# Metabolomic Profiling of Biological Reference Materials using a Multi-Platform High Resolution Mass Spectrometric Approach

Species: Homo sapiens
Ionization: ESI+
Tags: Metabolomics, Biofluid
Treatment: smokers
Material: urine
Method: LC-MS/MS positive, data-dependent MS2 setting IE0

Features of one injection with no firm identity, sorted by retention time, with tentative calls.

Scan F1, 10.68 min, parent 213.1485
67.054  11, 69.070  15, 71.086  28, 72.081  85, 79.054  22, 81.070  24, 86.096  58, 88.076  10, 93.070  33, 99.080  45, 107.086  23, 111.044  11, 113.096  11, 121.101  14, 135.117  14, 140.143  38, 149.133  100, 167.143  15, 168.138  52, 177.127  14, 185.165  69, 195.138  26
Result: Precursor loses H2O to 195.138, 2 H2O to 177.127, CH2O2 to 167.143, CH2O2 + H2O to 149.133. Fragments with one fitting formula: 168.138 C10H18NO+, 167.143 C11H19O+, 149.133 C11H17+, 140.143 C9H18N+, 135.117 C10H15+, 121.101 C9H13+, 113.096 C7H13O+, 111.044 C6H7O2+, 107.086 C8H11+, 99.080 C6H11O+, 93.070 C7H9+, 81.070 C6H9+, 79.054 C6H7+, 71.086 C5H11+, 69.070 C5H9+, 67.054 C5H7+.

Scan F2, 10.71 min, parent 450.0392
135.055  15 C7H7N2O+, 203.070  2, 205.071  3, 236.035  27, 274.143  13, 337.103  9, 370.083  100 C16H15F3N3O2S+ loss of SO3, 450.040  33 C16H15F3N3O5S2+ precursor
Result: Tentatively Cc1c(OCC(F)(F)F)ccnc1CSc1nc2ccc(OS(=O)(=O)O)cc2[nH]1 or a related isomer (C16H14F3N3O5S2, [M+H]+). Estimated probability 0.51.
Ranked candidates for C16H14F3N3O5S2 [M+H]+: Cc1c(OCC(F)(F)F)ccnc1CSc1nc2ccc(OS(=O)(=O)O)cc2[nH]1, p=0.26; Cc1c(OCC(F)(F)F)ccnc1CSc1nc2c(OS(=O)(=O)O)cccc2[nH]1, p=0.21; none of these, p=0.53

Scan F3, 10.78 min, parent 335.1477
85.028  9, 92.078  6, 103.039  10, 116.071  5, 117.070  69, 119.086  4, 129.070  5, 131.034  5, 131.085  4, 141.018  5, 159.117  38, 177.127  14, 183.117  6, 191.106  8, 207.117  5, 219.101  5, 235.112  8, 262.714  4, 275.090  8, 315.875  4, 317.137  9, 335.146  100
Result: Precursor loses H2O to 317.137, C6H8O6 to 159.117. Tentative formulas, best first: C18H23O6+, score 0.81. If right, neutral C18H22O6, [M+H]+. If C18H23O6+: assigned ions: 275.090 C15H15O5+, 235.112 C17H15O+, 219.101 C13H15O3+, 207.117 C16H15+, 191.106 C12H15O2+, 183.117 C14H15+, 177.127 C12H17O+, 159.117 C12H15+, 141.018 C6H5O4+, 131.085 C10H11+, 131.034 C5H7O4+, 129.070 C10H9+, 119.086 C9H11+, 117.070 C9H9+, 103.039 C4H7O3+, 85.028 C4H5O2+.

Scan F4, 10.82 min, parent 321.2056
56.910  5, 63.930  6, 73.942  6, 102.131  6, 123.118  8, 165.091  100 C10H13O2+ loss of C9H16O2, 192.047  8, 303.161  11, 304.060  8
Result: Likely 5'-Carboxy-alpha-chromanol, Cc1c(C)c2c(c(C)c1O)CCC(C)(CCCC(C)C(=O)O)O2 (C19H28O4, [M+H]+). Likely class: Benzopyrans. Estimated probability 0.72.
Ranked candidates for C19H28O4 [M+H]+: 5'-Carboxy-alpha-chromanol, Cc1c(C)c2c(c(C)c1O)CCC(C)(CCCC(C)C(=O)O)O2, p=0.72; Cc1c(C)c2c(c(C)c1O)CCC(C)(CCC(=O)OC(C)C)O2, p=0.03; none of these, p=0.25

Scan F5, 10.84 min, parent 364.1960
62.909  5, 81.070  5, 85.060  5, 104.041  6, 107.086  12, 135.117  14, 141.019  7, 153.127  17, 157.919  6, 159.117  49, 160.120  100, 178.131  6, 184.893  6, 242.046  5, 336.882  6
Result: The ion is C16H30NO8+. This ion alone may not settle the call.

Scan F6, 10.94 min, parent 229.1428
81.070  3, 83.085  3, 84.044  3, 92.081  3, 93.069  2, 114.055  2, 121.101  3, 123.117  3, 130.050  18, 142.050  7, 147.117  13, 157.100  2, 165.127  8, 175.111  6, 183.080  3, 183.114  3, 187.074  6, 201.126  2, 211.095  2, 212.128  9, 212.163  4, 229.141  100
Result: Precursor loses 3 H2O to 175.111, CH2O2 + H2O to 165.127, C6H10O4 to 83.085. Fragments with one fitting formula: 165.127 C11H17O+, 123.117 C9H15+, 121.101 C9H13+, 93.069 C7H9+, 83.085 C6H11+, 81.070 C6H9+.

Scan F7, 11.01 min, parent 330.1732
67.054  11 C5H7+, 85.028  43 C4H5O2+, 91.054  10 C7H7+, 92.078  14, 107.085  15 C8H11+, 109.101  10 C8H13+, 133.065  21 C9H9O+ loss of C7H19NO3S, 133.101  14 C10H13+ loss of C6H15NO4S, 137.060  21 C8H9O2+ loss of C8H19NO2S, 151.075  16 C9H11O2+ loss of C7H17NO2S, 171.116  44 C13H15+ loss of C3H13NO4S, 175.112  23 C12H15O+ loss of C4H13NO3S, 184.074  12 C9H12O4+•, 189.126  45 C13H17O+ loss of C3H11NO3S, 199.111  33 C14H15O+ loss of C2H13NO3S, 207.138  18 C13H19O2+ loss of C3H9NO2S, 217.087  17, 217.122  100 C14H17O2+ loss of C2H11NO2S, 235.133  87 C14H19O3+ loss of C2H9NOS, 253.143  33 C14H21O4+ loss of C2H7NS, 313.146  55 C16H25O4S+ loss of NH3, 330.173  29 C16H28NO4S+ precursor
Result: Ion formula probably C16H28NO4S+. Estimated probability 0.78.

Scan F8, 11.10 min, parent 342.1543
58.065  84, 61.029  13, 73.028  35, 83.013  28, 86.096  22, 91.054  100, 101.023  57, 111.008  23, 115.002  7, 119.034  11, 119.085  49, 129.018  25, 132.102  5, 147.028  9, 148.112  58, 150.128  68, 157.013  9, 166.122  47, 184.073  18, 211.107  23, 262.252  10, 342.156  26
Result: Precursor loses C6H8O6 to 166.122. Tentative formulas, best first: C16H24NO7+, score 0.88. If C16H24NO7+: fragments: 166.122 C10H16NO+, 157.013 C6H5O5+, 150.128 C10H16N+, 147.028 C5H7O5+, 129.018 C5H5O4+, 119.085 C9H11+, 119.034 C4H7O4+, 115.002 C4H3O4+, 111.008 C5H3O3+, 101.023 C4H5O3+, 91.054 C7H7+, 83.013 C4H3O2+, 73.028 C3H5O2+, 61.029 C2H5O2+.

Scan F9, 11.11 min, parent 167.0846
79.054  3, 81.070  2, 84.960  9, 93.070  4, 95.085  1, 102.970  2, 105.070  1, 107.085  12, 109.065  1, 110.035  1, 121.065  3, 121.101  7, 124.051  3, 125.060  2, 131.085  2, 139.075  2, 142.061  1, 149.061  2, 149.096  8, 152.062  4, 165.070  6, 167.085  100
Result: Ion formula probably C13H11+.

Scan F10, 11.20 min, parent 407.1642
86.097  10 C5H12N+, 88.039  25 C3H6NO2+, 109.028  9 C6H5O2+, 155.016  13 C7H7O2S+, 193.032  27 C10H9O2S+, 199.021  6 C12H7OS+, 209.027  12 C10H9O3S+ loss of C10H18N2O2, 213.088  17, 227.037  19 C10H11O4S+ loss of C10H16N2O, 231.099  57, 231.135  38 C10H19N2O4+ loss of C10H8OS, 233.027  13 C12H9O3S+ loss of C8H18N2O2, 235.042  13 C12H11O3S+ loss of C8H16N2O2, 245.115  16, 254.048  8 C11H12NO4S+ loss of C9H15NO, 276.069  100 C14H14NO3S+ loss of C6H13NO2, 277.053  29 C14H13O4S+ loss of C6H14N2O, 294.079  14 C14H16NO4S+ loss of C6H11NO, 304.064  17 C15H14NO4S+ loss of C5H13NO, 318.116  6 C17H20NO3S+ loss of C3H7NO2, 322.074  46 C15H16NO5S+ loss of C5H11N, 407.166  36 C20H27N2O5S+ precursor
Result: C20H27N2O5S+; most likely C20H26N2O5S as [M+H]+. No structure assigned. Estimated probability 0.83.

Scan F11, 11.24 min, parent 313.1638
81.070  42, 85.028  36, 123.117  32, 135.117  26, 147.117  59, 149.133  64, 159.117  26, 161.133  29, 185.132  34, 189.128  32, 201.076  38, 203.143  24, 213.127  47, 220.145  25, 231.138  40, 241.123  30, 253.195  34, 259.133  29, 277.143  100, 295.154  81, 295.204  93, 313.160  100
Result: Precursor loses H2O to 295.154, 2 H2O to 277.143, 3 H2O to 259.133. Fragments with one fitting formula: 161.133 C12H17+, 159.117 C12H15+, 149.133 C11H17+, 147.117 C11H15+, 135.117 C10H15+, 123.117 C9H15+, 85.028 C4H5O2+, 81.070 C6H9+.

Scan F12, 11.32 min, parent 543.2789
131.913  2, 141.018  6 C6H5O4+, 253.195  7 C19H25+, 265.196  3, 271.206  21 C19H27O+, 283.205  6 C20H27O+, 295.205  10 C21H27O+, 313.215  29 C21H29O2+, 331.226  100 C21H31O3+, 349.238  9 C21H33O4+ loss of C6H10O7, 367.207  3, 489.249  4 C27H37O8+ loss of 3 H2O
Result: C27H43O11+; most likely C27H42O11 as [M+H]+. No structure assigned. Estimated probability 0.80.
Ranked candidates for C27H42O11 [M+H]+: Cortolone-3-glucuronide, CC12CC(OC3OC(C(=O)O)C(O)C(O)C3O)CCC1CCC1C2C(=O)CC2(C)C1CCC2(O)C(O)CO, p=0.49; CC12CCC(OC3OC(C(=O)O)C(O)C(O)C3O)CC1CCC1C2C(=O)CC2(C)C1CCC2(O)C(O)CO, p=0.12; none of these, p=0.39

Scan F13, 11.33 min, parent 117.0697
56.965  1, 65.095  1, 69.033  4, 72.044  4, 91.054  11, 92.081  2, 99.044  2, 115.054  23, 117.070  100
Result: The ion is C9H9+. Possibly formed in the source.

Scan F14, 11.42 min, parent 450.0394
135.055  8 C7H7N2O+, 205.071  2, 236.035  19, 274.143  5, 336.096  2, 337.103  5, 370.083  100 C16H15F3N3O2S+ loss of SO3, 450.040  19 C16H15F3N3O5S2+ precursor
Result: Tentatively Cc1c(OCC(F)(F)F)ccnc1CSc1nc2ccc(OS(=O)(=O)O)cc2[nH]1 or a related isomer (C16H14F3N3O5S2, [M+H]+). Estimated probability 0.51.
Ranked candidates for C16H14F3N3O5S2 [M+H]+: Cc1c(OCC(F)(F)F)ccnc1CSc1nc2ccc(OS(=O)(=O)O)cc2[nH]1, p=0.20; Cc1c(OCC(F)(F)F)ccnc1CSc1nc2c(OS(=O)(=O)O)cccc2[nH]1, p=0.20; none of these, p=0.60

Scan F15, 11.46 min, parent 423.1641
127.075  2, 141.018  3, 151.075  100 C9H11O2+, 175.075  3, 203.106  4 C13H15O2+, 205.122  4, 217.122  2, 229.087  2, 229.122  10 C15H17O2+ loss of C6H10O7, 245.079  2, 245.117  8 C15H17O3+ loss of C6H10O6, 247.093  2, 247.132  57 C15H19O3+ loss of C6H8O6, 273.075  4, 291.086  9 C15H15O6+ loss of C6H12O3, 341.139  2, 387.143  2, 423.162  4 C21H27O9+ precursor
Result: Ion formula probably C21H27O9+. Estimated probability 0.61.
Ranked candidates for C21H28O10 [M+H-H2O]+: gamma-CEHC glucuronide, Cc1c(OC2OC(C(=O)O)C(O)C(O)C2O)cc2c(c1C)OC(C)(CCC(=O)O)CC2, p=0.28; none of these, p=0.72

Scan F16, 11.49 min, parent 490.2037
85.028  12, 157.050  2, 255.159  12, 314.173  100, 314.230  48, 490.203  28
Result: Precursor loses C6H8O6 to 314.173. Fragments with one fitting formula: 85.028 C4H5O2+.

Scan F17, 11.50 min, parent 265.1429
69.070  5 C5H9+ loss of C10H12O4, 81.069  5 C6H9+ loss of C9H12O4, 92.079  4, 92.918  4, 95.085  4 C7H11+ loss of C8H10O4, 121.101  6 C9H13+ loss of C6H8O4, 130.050  25, 135.081  5 C9H11O+ loss of C6H10O3, 145.101  6 C11H13+ loss of C4H8O4, 149.096  7 C10H13O+ loss of C5H8O3, 149.132  5 C11H17+ loss of C4H4O4, 151.075  100 C9H11O2+ loss of C6H10O2, 203.106  5 C13H15O2+ loss of C2H6O2, 205.085  6, 205.157  5, 219.174  5, 229.159  5, 247.097  9, 247.131  20, 247.169  14
Result: C15H21O4+; most likely C15H20O4 as [M+H]+. No structure assigned. Estimated probability 0.86.
Ranked candidates for C15H20O4 [M+H]+: Gamma-CEHC, Cc1c(O)cc2c(c1C)OC(C)(CCC(=O)O)CC2, p=0.27; Cc1cc(O)c(C)c2c1OC(C)(CCC(=O)O)CC2, p=0.09; none of these, p=0.64

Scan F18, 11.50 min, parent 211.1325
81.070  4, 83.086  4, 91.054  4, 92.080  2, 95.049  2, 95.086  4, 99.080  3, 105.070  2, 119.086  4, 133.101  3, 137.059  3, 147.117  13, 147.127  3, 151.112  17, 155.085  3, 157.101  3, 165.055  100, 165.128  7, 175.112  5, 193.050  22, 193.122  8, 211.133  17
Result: The ion is C12H19O3+. Some main peaks are unassigned, so the spectrum may be mixed.

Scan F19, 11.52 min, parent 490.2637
85.028  19 C4H5O2+, 153.127  5 C10H17O+, 157.049  3, 255.159  26 C14H23O4+, 314.177  14, 314.232  100 C17H32NO4+ loss of C6H8O6, 490.265  29 C23H40NO10+ precursor
Result: Ion formula probably C23H40NO10+. Estimated probability 0.76.

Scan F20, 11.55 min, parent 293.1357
57.034  2, 117.070  2, 145.101  52 C11H13+ loss of C5H8O5, 163.075  24 C10H11O2+ loss of C6H10O3, 168.102  2, 169.058  2, 173.096  28 C12H13O+ loss of C4H8O4, 191.107  100 C12H15O2+ loss of C4H6O3, 219.101  40 C13H15O3+ loss of C3H6O2, 247.132  8, 265.143  3, 275.126  3, 276.121  4, 293.140  76 C16H21O5+ precursor
Result: Ion formula probably C16H21O5+. Estimated probability 0.80.

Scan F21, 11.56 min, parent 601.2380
190.086  15 C11H12NO2+, 351.170  83 C21H23N2O3+, 366.118  2, 425.206  100 C24H29N2O5+ loss of C6H8O6, 509.190  3, 527.203  7 C27H31N2O9+ loss of C3H6O2, 601.239  10 C30H37N2O11+ precursor
Result: Tentatively CCOC(=O)C(CCc1ccccc1)NC1CCc2ccccc2N(CC(=O)OC2OC(C(=O)O)C(O)C(O)C2O)C1=O or a related isomer (C30H36N2O11, [M+H]+). Estimated probability 0.55.
Ranked candidates for C30H36N2O11 [M+H]+: CCOC(=O)C(CCc1ccccc1)NC1CCc2ccccc2N(CC(=O)OC2OC(C(=O)O)C(O)C(O)C2O)C1=O, p=0.55; CCOC(=O)C(CCc1ccccc1)NC1CCc2ccccc2N(CC(=O)OC2OC(O)C(O)C(O)C2C(=O)O)C1=O, p=0.04; none of these, p=0.41

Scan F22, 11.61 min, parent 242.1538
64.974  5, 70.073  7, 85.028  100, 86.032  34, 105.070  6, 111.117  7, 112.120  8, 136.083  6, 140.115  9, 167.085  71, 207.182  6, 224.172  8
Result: Ion formula probably C16H20NO+. This scan alone may not settle the call. Some main peaks are unassigned, so the spectrum may be mixed.
